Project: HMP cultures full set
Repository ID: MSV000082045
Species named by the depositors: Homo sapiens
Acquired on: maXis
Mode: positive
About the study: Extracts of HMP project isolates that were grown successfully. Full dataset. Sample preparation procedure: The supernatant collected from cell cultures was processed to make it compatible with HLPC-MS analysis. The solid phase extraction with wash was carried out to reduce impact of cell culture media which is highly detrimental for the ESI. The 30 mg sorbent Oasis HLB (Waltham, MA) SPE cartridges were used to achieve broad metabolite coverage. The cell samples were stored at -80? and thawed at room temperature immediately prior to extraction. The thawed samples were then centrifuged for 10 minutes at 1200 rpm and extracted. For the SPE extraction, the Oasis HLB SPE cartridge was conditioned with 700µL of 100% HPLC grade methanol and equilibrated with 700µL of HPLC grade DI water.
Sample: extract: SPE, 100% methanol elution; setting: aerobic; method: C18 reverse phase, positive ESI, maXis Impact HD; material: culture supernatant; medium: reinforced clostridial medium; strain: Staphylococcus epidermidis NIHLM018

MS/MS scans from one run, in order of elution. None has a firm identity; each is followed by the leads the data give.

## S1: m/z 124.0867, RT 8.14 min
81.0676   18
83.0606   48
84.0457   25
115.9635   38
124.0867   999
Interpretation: Ion formula C6H10N3+; adduct and structure open.

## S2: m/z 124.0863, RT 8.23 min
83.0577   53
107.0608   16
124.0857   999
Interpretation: Ion formula C6H10N3+; adduct and structure open. A better scan would help confirm this.

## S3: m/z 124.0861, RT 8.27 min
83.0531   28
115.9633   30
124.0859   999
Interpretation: Ion formula C6H10N3+; adduct and structure open. A better scan would help confirm this.
